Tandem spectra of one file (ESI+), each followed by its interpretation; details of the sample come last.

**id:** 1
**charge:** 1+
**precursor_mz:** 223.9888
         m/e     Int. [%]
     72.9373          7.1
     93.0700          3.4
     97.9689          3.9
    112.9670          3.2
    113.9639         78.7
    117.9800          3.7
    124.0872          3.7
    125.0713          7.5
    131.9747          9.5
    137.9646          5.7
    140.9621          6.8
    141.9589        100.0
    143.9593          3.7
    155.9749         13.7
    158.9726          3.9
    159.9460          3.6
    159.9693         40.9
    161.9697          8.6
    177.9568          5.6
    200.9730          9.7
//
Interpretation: Reads as inorganic or metal-containing ion. Estimated probability 0.80. Elutes at 5.1 min.

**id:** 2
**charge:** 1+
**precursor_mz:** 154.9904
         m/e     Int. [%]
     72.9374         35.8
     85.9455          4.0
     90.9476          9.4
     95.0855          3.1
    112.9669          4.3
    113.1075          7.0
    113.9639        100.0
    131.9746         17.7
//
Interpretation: Reads as inorganic or metal-containing ion. Estimated probability 0.80. Elutes at 5.0 min.

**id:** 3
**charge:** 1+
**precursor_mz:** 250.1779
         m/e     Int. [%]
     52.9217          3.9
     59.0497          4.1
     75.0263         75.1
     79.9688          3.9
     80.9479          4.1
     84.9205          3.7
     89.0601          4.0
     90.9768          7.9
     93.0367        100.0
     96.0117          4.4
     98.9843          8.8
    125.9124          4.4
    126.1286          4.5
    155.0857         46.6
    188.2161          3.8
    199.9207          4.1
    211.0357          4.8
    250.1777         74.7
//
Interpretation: Ion formula C13H25NNaO2+; adduct and structure open. Another ion of the same compound would help confirm this. Some main peaks are unassigned, so the spectrum may be mixed. Elutes at 5.0 min.

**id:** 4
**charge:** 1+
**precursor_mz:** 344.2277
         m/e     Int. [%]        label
     51.0697          5.5
     64.9778         12.2
     69.0703          5.9      C5H9+
     69.9326          5.3
     70.9356          5.2
     80.9482          5.8
     89.0598        100.0    C4H9O2+
     90.9768         39.5
     95.0161          7.7
     95.0855         10.6     C7H11+
    133.0864         49.5   C6H13O3+
    145.1886          5.6
    177.1126          7.7   C8H17O4+
    236.9061          6.0
    300.7744          5.6
    327.2016         23.6 C14H31O8+ loss of NH3
//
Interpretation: [M+NH4]+ of C14H30O8; best candidate, uncertain: heptaethylene glycol, OCCOCCOCCOCCOCCOCCOCCO. Estimated probability 0.58. Elutes at 5.1 min.
Possible structures for C14H30O8 [M+NH4]+ (probability): heptaethylene glycol, OCCOCCOCCOCCOCCOCCOCCO: 0.58 | other: 0.42

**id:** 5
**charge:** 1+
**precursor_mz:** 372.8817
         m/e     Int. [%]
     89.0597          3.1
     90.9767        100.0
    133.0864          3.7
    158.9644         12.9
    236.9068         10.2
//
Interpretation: Reads as inorganic or metal-containing ion. Estimated probability 0.80. Elutes at 5.1 min.

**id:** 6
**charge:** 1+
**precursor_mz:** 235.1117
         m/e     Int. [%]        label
     90.9766         10.3
     91.0542          6.3      C7H7+
    172.9775          5.2
    202.0782          5.5
    217.1012        100.0 C17H13+ loss of H2O
    218.1044         22.2
    235.1118         45.5  precursor
//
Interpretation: Best ion formula, uncertain: C17H15O+. This spectrum alone may not be enough to confirm it. Estimated probability 0.84. Elutes at 5.3 min.
Possible structures for C17H14O [M+H]+ (probability): CC(=O)C1c2ccccc2C=Cc2ccccc21: 0.31 | CC12CC(=O)C(c3ccccc31)c1ccccc12: 0.06 | CC(=O)C12CC(c3ccccc31)c1ccccc12: 0.04 | other: 0.59

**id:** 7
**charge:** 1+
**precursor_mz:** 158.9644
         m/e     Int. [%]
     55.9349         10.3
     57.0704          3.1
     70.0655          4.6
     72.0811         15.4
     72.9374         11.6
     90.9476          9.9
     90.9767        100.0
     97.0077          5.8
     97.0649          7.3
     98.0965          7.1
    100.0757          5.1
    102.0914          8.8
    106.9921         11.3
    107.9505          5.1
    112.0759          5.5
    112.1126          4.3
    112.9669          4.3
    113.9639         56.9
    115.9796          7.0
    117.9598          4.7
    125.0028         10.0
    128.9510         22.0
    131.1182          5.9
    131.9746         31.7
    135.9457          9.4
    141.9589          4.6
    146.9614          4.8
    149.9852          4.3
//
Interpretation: Reads as inorganic or metal-containing ion. Estimated probability 0.80. Elutes at 5.2 min.

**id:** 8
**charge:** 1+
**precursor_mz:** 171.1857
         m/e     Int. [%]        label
     72.0448          4.9
     72.0811          7.0 C4H10N+ loss of C6H13N
     83.0858          4.0 C6H11+ loss of C4H12N2
     88.9527          6.9
     89.0710          7.5
    100.1121        100.0 C6H14N+ loss of C4H9N
    101.1155          6.1
    113.1076          3.6
    122.0197          5.1
    125.0964          3.1
    126.0918          3.1
    128.1436         10.1 C8H18N+ loss of C2H5N
    130.9668          7.8
    131.9304          3.5
    132.0041          4.1
    142.1468          7.9
    148.9771         10.5
    149.9409          3.5
    150.0142          8.6
    171.1856          6.8  precursor
//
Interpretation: C10H23N2+; most likely C10H22N2 as [M+H]+. No structure assigned. Estimated probability 0.86. Elutes at 5.3 min.

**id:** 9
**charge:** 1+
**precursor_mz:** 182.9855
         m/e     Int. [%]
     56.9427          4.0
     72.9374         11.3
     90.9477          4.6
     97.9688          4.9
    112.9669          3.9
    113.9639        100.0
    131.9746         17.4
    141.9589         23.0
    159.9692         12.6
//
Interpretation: Reads as inorganic or metal-containing ion. Estimated probability 0.80. Elutes at 5.1 min.

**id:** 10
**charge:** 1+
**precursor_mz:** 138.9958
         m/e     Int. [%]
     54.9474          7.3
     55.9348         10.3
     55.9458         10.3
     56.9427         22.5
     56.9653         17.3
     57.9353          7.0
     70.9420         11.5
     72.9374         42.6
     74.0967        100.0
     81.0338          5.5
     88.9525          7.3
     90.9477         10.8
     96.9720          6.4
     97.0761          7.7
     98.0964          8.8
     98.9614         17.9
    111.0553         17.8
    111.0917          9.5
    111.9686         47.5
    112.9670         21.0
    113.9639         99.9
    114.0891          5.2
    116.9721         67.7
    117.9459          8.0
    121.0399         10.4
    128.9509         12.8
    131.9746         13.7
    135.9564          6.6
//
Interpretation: Reads as inorganic or metal-containing ion. Estimated probability 0.80. Elutes at 5.1 min.

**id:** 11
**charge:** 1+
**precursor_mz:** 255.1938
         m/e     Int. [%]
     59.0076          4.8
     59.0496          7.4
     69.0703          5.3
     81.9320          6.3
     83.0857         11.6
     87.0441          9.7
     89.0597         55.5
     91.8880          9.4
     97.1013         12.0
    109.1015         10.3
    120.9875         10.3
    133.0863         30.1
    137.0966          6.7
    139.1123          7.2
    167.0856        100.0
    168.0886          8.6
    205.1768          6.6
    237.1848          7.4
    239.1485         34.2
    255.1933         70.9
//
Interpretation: Best ion formula, uncertain: C13H28NaO3+. Another ion of the same compound would help confirm this. Elutes at 5.1 min.

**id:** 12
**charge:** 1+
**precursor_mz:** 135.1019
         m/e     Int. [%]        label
     62.0242          4.5
     69.9886          4.7
     71.0294          8.1
     73.0287          4.8 C3H5O2+ loss of C3H10O
     73.0651        100.0 C4H9O+ (piece *CCOCC)
     74.0684          6.6
     80.0496          4.6
     85.8737          4.1
     89.0598         13.4 C4H9O2+ loss of C2H6O
     91.0006          8.5
     91.0543         12.1
     91.8892          5.2
     92.0061          4.7
    107.0857          7.5
    126.9556          5.1
//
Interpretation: [M+H]+ of C6H14O3, probably 2-(2-Ethoxyethoxy)ethanol, CCOCCOCCO. Likely class: Organooxygen compounds. A better scan would help confirm this. Estimated probability 0.78. Elutes at 5.3 min.
Possible structures for C6H14O3 [M+H]+ (probability): 2-(2-Ethoxyethoxy)ethanol, CCOCCOCCO: 0.78 | other: 0.22

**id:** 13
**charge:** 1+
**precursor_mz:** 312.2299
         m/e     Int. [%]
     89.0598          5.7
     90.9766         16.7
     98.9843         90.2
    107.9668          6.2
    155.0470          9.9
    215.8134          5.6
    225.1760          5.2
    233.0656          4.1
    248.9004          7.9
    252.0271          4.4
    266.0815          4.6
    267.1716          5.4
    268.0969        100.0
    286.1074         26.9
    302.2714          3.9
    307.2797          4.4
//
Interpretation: C14H35NO4P+; most likely C14H31O4P as [M+NH4]+. No structure assigned. Some main peaks are unassigned, so the spectrum may be mixed. Elutes at 5.3 min.

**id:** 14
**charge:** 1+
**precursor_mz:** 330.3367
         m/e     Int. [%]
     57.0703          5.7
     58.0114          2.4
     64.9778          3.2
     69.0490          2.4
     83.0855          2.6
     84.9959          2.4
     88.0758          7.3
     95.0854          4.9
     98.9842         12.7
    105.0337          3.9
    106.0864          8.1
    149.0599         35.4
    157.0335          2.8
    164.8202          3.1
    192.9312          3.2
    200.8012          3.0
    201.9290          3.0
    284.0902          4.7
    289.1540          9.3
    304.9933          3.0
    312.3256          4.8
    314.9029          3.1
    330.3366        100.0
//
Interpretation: Ion formula C20H44NO2+; adduct and structure open. Elutes at 5.3 min.

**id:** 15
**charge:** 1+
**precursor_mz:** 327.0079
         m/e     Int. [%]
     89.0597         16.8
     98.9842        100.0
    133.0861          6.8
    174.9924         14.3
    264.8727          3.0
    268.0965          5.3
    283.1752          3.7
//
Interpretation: Best ion formula, uncertain: C9H19Cl3O4P+. A better scan would help confirm this. Estimated probability 0.78. Elutes at 5.0 min.
Possible structures for C9H18Cl3O4P [M+H]+ (probability): Tris(2-chloropropyl) phosphate, CC(Cl)COP(=O)(OCC(C)Cl)OCC(C)Cl: 0.28 | Tris(1-chloro-2-propyl)phosphate, CC(CCl)OP(=O)(OC(C)CCl)OC(C)CCl: 0.12 | bis(1-chloropropan-2-yl) 2-chloropropyl phosphate, CC(Cl)COP(=O)(OC(C)CCl)OC(C)CCl: 0.04 | 1-chloropropan-2-yl bis(2-chloropropyl) phosphate, CC(Cl)COP(=O)(OCC(C)Cl)OC(C)CCl: 0.03 | Tris(3-chloropropyl) phosphate, O=P(OCCCCl)(OCCCCl)OCCCCl: 0.03 | other: 0.50

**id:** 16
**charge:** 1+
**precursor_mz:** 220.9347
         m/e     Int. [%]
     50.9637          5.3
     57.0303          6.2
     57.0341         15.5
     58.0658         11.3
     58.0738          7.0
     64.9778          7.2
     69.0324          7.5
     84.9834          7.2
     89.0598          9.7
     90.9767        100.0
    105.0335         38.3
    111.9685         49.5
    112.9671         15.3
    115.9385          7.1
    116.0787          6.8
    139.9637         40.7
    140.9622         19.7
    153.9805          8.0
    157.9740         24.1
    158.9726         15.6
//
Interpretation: Reads as inorganic or metal-containing ion. Estimated probability 0.80. Elutes at 5.0 min.

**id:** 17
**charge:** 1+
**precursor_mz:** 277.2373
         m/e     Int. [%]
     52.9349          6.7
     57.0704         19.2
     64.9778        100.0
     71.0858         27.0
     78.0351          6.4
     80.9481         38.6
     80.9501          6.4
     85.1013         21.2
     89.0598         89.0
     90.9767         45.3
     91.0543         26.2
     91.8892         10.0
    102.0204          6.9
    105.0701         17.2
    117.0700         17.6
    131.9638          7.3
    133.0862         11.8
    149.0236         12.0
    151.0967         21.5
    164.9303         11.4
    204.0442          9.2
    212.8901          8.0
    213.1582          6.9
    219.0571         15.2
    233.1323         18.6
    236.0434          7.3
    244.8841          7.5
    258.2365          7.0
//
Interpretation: Ion formula C15H33O4+; adduct and structure open. Elutes at 5.1 min.

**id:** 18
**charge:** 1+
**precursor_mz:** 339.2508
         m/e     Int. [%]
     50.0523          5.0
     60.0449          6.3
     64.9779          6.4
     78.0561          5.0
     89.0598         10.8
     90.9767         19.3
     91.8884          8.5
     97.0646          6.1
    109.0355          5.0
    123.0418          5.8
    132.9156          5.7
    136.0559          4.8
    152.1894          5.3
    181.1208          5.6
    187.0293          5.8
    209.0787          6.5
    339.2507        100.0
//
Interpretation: Best ion formula, uncertain: C18H36NaO4+. Elutes at 5.1 min.

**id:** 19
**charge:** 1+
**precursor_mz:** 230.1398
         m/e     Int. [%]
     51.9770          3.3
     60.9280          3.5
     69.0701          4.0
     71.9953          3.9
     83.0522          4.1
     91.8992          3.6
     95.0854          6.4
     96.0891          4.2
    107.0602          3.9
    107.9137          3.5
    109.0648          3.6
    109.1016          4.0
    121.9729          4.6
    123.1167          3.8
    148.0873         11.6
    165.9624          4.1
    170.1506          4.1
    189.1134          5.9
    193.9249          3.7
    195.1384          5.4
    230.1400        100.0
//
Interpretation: Best ion formula, uncertain: C12H16N5+. A better scan would help confirm this. Elutes at 5.2 min.

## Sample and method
Instrument: Q Exactive
Study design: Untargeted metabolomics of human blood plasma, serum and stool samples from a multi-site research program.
Run type: standard
Project: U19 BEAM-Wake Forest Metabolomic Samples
